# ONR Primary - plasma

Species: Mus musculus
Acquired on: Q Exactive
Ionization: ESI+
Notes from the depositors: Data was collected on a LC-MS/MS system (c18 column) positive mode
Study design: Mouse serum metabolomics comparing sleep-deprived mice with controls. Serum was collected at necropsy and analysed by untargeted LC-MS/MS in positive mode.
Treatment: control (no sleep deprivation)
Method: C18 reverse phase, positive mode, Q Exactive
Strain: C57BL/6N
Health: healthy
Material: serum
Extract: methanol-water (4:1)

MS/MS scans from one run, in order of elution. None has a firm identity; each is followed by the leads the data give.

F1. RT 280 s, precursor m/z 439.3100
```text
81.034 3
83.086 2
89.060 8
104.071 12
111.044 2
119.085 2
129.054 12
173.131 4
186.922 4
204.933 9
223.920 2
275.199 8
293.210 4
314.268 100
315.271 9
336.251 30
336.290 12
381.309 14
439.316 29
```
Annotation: By mass alone: 129.054 C6H9O3+, 104.071 C4H10NO2+, 89.060 C4H9O2+. No confident formula. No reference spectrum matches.

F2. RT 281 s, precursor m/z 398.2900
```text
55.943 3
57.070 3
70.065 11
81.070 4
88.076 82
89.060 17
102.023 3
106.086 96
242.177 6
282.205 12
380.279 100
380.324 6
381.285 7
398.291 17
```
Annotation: Tentatively the lipid FA 18:3;O2 amide of diethanolamine (C22H39NO5, [M+H]+). Estimated probability 0.68.
Peak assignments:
  m/z 70.065 C4H8N+
  m/z 88.076 C4H10NO+
  m/z 106.086 C4H12NO2+
  m/z 380.279 C22H38NO4+
  m/z 398.291 precursor

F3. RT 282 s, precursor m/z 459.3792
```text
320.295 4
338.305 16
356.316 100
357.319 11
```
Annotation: Tentatively CCCCCCCCC(O)C(O)CCCCCCCC(=O)NCCC[N+](C)(C)CC(=O)[O-] or a related isomer (C25H50N2O5, [M+H]+). Likely class: Carboxylic acids and derivatives. Estimated probability 0.61.
Chance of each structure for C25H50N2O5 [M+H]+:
  CCCCCCCCC(O)C(O)CCCCCCCC(=O)NCCC[N+](C)(C)CC(=O)[O-] (0.61)
  something else (0.39)
Peak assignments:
  m/z 338.305 C21H40NO2+
  m/z 356.316 C21H42NO3+

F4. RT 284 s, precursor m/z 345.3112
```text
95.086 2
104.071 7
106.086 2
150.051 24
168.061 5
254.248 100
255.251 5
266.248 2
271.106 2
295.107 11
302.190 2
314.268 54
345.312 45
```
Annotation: Ion formula probably C19H41N2O3+. Estimated probability 0.72.
Peak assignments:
  m/z 104.071 C4H10NO2+
  m/z 254.248 C16H32NO+
  m/z 314.268 C18H36NO3+
  m/z 345.312 precursor

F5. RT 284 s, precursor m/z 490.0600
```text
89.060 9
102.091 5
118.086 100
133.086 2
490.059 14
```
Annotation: By mass alone: 118.086 C5H12NO2+, 89.060 C4H9O2+. No confident formula. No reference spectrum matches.

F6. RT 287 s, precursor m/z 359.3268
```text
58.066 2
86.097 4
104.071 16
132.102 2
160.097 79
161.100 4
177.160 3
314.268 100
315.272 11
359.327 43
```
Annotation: Losses from the precursor: C2H7N to 314.268. Ranked ion formulas (unconfirmed): C20H43N2O3+, score 0.86. If right, neutral C20H42N2O3, [M+H]+. Under C20H43N2O3+: peaks explained: 314.268 C18H36NO3+, 160.097 C7H14NO3+, 104.071 C4H10NO2+, 86.097 C5H12N+. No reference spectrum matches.

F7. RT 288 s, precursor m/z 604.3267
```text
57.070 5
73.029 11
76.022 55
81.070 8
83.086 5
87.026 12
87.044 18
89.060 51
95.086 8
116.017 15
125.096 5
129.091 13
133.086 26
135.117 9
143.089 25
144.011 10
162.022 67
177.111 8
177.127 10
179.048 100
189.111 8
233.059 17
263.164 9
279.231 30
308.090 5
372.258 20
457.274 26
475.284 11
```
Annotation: Losses from the precursor: C5H7NO3 to 475.284. By mass alone: 135.117 C10H15+, 129.091 C7H13O2+, 95.086 C7H11+, 89.060 C4H9O2+, 87.044 C4H7O2+, 81.070 C6H9+, 73.029 C3H5O2+. No confident formula. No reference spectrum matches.

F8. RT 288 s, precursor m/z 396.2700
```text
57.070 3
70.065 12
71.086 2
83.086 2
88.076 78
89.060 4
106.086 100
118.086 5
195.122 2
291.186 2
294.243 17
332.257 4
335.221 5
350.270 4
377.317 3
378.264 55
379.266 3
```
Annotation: By mass alone: 118.086 C5H12NO2+, 106.086 C4H12NO2+, 88.076 C4H10NO+, 70.065 C4H8N+. No confident formula. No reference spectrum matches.

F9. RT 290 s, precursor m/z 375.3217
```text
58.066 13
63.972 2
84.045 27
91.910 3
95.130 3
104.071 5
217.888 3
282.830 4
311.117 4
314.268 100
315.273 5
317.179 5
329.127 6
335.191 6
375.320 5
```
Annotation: Ranked ion formulas (unconfirmed): C20H43N2O4+, score 0.58. Under C20H43N2O4+: peaks explained: 314.268 C18H36NO3+, 104.071 C4H10NO2+, 84.045 C4H6NO+, 58.066 C3H8N+. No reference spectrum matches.

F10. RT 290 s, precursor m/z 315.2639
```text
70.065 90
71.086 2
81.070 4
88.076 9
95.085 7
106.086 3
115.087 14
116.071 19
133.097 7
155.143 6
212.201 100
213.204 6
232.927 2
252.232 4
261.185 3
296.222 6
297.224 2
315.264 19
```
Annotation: C17H35N2O3+; most likely C17H34N2O3 as [M+H]+. No structure assigned. Likely class: Carboxylic acids and derivatives. Estimated probability 0.73.
Chance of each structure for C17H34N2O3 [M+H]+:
  Ornithine-C12:0, CCCCCCCCCCCC(=O)NC(CCCN)C(=O)O (0.22)
  2-amino-5-(dodecanoylamino)pentanoic acid, CCCCCCCCCCCC(=O)NCCCC(N)C(=O)O (0.18)
  something else (0.60)
Peak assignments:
  m/z 70.065 C4H8N+
  m/z 88.076 C4H10NO+
  m/z 95.085 C7H11+
  m/z 115.087 C5H11N2O+
  m/z 116.071 C5H10NO2+
  m/z 155.143 C10H19O+
  m/z 212.201 C13H26NO+
  m/z 315.264 precursor

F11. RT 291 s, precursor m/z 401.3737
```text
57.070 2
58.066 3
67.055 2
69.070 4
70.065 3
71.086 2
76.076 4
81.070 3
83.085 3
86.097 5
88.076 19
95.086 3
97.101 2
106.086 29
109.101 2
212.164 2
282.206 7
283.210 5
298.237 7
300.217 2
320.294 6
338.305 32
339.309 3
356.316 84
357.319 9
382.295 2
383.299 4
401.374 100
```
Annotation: Ion formula probably C23H49N2O3+. Estimated probability 0.77.
Peak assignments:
  m/z 69.070 C5H9+
  m/z 76.076 C3H10NO+
  m/z 86.097 C5H12N+
  m/z 88.076 C4H10NO+
  m/z 106.086 C4H12NO2+
  m/z 320.294 C21H38NO+
  m/z 338.305 C21H40NO2+
  m/z 356.316 C21H42NO3+
  m/z 401.374 precursor

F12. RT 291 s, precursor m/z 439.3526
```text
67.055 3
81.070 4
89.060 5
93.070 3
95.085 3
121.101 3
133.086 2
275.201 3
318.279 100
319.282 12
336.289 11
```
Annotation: Ranked ion formulas (unconfirmed): C25H47N2O4+, score 0.84. If right, neutral C25H46N2O4, [M+H]+. Under C25H47N2O4+: fragment formulas: 336.289 C21H38NO2+, 318.279 C21H36NO+, 81.070 C6H9+. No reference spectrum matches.

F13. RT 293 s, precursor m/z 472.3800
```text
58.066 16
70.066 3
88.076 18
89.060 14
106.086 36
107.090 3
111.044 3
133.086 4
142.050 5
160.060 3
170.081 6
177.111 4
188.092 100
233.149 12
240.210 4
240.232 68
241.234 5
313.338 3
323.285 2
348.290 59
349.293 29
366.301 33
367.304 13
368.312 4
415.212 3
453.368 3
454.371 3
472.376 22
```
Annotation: By mass alone: 170.081 C8H12NO3+, 142.050 C6H8NO3+, 106.086 C4H12NO2+, 89.060 C4H9O2+, 88.076 C4H10NO+, 58.066 C3H8N+. No confident formula. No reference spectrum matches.

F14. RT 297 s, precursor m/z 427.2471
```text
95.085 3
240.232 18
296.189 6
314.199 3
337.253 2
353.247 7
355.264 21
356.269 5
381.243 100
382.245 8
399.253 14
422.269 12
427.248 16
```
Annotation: Losses from the precursor: CO to 399.253, CH2O2 to 381.243. No confident formula. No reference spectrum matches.

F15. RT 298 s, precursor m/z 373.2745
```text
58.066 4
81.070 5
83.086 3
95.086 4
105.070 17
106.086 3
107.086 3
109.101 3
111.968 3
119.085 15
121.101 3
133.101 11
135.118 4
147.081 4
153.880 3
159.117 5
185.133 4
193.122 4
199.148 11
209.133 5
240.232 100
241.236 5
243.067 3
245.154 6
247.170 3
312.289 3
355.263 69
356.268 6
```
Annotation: Ion formula probably C24H37O3+. Estimated probability 0.81.
Peak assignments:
  m/z 81.070 C6H9+
  m/z 105.070 C8H9+
  m/z 119.085 C9H11+
  m/z 159.117 C12H15+
  m/z 199.148 C15H19+
  m/z 245.154 C16H21O2+
  m/z 355.263 C24H35O2+

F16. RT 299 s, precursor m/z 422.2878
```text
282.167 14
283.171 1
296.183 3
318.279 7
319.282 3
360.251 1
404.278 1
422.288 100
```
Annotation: Ion formula probably C22H41NNaO5+. Estimated probability 0.89.
Chance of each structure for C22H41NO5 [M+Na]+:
  diethyl 2-[(3-cyclohexyl-3-hydroxypropyl)amino]nonanedioate, CCOC(=O)CCCCCCC(NCCC(O)C1CCCCC1)C(=O)OCC (0.14)
  something else (0.86)
Peak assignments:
  m/z 282.167 C13H25NNaO4+
  m/z 296.183 C14H27NNaO4+
  m/z 318.279 C21H36NO+
  m/z 360.251 C20H35NNaO3+
  m/z 404.278 C22H39NNaO4+
  m/z 422.288 precursor

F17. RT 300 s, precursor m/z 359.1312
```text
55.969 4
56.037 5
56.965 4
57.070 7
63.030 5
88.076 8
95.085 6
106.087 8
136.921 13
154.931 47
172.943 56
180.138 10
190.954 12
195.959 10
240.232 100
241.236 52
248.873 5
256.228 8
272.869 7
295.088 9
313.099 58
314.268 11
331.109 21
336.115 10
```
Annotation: By mass alone: 106.087 C4H12NO2+, 95.085 C7H11+, 88.076 C4H10NO+, 57.070 C4H9+. No confident formula. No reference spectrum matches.

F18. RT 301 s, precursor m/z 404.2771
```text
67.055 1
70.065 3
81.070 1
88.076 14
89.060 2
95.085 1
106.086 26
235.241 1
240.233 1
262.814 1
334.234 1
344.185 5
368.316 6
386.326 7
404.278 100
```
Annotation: Ion formula probably C22H39NNaO4+. Another ion of the same compound would help confirm this. Estimated probability 0.85.
Peak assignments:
  m/z 70.065 C4H8N+
  m/z 88.076 C4H10NO+
  m/z 106.086 C4H12NO2+
  m/z 240.233 C15H30NO+
  m/z 404.278 precursor

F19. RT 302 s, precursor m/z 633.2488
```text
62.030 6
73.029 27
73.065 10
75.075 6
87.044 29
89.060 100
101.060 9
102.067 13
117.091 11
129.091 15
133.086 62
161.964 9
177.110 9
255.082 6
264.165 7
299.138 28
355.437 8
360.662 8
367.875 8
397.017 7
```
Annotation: By mass alone: 129.091 C7H13O2+, 117.091 C6H13O2+, 101.060 C5H9O2+, 89.060 C4H9O2+, 87.044 C4H7O2+, 73.065 C4H9O+, 73.029 C3H5O2+. No confident formula. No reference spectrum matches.
